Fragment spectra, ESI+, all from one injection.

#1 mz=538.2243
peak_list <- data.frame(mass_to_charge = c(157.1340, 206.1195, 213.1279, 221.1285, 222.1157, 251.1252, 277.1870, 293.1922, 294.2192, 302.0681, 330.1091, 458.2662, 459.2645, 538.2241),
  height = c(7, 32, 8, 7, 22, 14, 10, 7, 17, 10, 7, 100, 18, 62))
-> Ion C25H36N3O8S+, likely [M+H]+ of C25H35N3O8S; structure open. Estimated probability 0.80. tR 2.5 min.
Annotated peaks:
m/z 157.1340 C8H17N2O+
m/z 213.1279 C15H17O+
m/z 221.1285 C12H17N2O2+
m/z 222.1157 C9H20NO3S+
m/z 458.2662 C25H36N3O5+ (SO3 lost)
m/z 538.2241 C25H36N3O8S+ (precursor)

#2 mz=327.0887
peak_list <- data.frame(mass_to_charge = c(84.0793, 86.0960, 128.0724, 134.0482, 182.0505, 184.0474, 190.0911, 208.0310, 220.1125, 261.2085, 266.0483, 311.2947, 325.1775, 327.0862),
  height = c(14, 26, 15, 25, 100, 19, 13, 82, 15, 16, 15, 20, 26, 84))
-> Best ion formula, uncertain: C11H15N6O4S+. A better scan would help confirm this. Estimated probability 0.73. tR 2.4 min.
Annotated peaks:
m/z 84.0793 C5H10N+
m/z 86.0960 C5H12N+
m/z 184.0474 C5H6N5O3+ (C6H9NOS lost)
m/z 327.0862 C11H15N6O4S+ (precursor)
Ranked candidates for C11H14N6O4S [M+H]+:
CSc1nc(NC(=O)NC(C(=O)O)C(C)O)c2[nH]cnc2n1: 27%
none of these: 73%

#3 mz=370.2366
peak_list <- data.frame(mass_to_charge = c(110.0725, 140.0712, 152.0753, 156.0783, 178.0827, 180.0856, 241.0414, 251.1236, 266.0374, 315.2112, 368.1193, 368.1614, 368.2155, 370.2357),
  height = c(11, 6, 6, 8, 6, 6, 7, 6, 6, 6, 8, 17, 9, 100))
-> Best ion formula, uncertain: C18H32N3O5+. A better scan would help confirm this. tR 2.5 min.

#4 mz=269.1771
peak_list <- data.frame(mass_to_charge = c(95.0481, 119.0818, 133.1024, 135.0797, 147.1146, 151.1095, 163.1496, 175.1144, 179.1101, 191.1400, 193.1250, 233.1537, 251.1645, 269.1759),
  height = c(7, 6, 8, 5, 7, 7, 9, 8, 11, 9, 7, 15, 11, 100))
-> Best ion formula, uncertain: C15H25O4+. tR 2.4 min.

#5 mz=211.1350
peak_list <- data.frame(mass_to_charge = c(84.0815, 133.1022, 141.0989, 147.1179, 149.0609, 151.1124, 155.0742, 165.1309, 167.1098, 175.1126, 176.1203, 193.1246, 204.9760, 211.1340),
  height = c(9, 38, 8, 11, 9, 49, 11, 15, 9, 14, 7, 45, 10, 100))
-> Neutral losses: H2O to 193.1246, 2 H2O to 175.1126, CH2O2 to 165.1309, C2H4O2 to 151.1124. tR 2.5 min.

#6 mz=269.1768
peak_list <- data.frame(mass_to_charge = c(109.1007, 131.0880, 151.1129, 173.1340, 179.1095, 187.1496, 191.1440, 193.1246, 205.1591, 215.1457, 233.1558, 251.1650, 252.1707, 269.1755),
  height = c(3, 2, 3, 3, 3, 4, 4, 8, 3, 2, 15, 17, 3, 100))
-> Ion C15H25O4+, likely [M+H]+ of C15H24O4; structure open. Estimated probability 0.85. tR 2.4 min.
Annotated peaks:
m/z 109.1007 C8H13+ (C7H12O4 lost)
m/z 151.1129 C10H15O+ (C5H10O3 lost)
m/z 173.1340 C13H17+ (C2H8O4 lost)
m/z 187.1496 C14H19+ (CH6O4 lost)
m/z 191.1440 C13H19O+ (C2H6O3 lost)
m/z 205.1591 C14H21O+ (CH2O2 + H2O lost)
m/z 233.1558 C15H21O2+ (2 H2O lost)
m/z 251.1650 C15H23O3+ (H2O lost)
m/z 269.1755 C15H25O4+ (precursor)
Ranked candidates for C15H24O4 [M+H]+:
Deoxydihydro-artemisinin, CC1CCC2C(C)C(O)OC3OC4(C)CCC1C32O4: 10%
CC1CCC2C(C)COC3OC4(C)CCC1C32OO4: 3%
none of these: 87%

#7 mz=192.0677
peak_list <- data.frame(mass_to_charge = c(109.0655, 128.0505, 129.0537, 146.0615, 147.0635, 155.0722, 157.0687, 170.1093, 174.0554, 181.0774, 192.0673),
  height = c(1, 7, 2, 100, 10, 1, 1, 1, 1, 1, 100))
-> Tentatively (2-oxo-2,3-dihydro-1H-indol-3-yl)acetic acid, O=C(O)CC1C(O)=Nc2ccccc21 (C10H9NO3, [M+H]+). A better scan would help confirm this. Estimated probability 0.69. tR 2.4 min.
Annotated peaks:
m/z 128.0505 C9H6N+ (CH2O2 + H2O lost)
m/z 146.0615 C9H8NO+ (CH2O2 lost)
m/z 192.0673 C10H10NO3+ (precursor)
Ranked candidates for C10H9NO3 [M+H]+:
(2-oxo-2,3-dihydro-1H-indol-3-yl)acetic acid, O=C(O)CC1C(O)=Nc2ccccc21: 69%
4-hydroxy-1,2-dihydroquinoline-2-carboxylic acid, O=C(O)C1C=C(O)c2ccccc2N1: 3%
none of these: 28%

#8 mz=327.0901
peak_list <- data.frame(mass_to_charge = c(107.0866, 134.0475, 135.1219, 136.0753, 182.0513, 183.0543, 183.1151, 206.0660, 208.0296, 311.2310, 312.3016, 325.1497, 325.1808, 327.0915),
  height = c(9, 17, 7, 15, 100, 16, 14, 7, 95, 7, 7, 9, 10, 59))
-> Fragments with one fitting formula: 107.0866 C8H11+. Candidate ion formulas, none certain: C16H15N4O2S+, score 0.17. tR 2.4 min.

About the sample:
Species: Mus musculus
Mass spectrometer: maXis
Preparation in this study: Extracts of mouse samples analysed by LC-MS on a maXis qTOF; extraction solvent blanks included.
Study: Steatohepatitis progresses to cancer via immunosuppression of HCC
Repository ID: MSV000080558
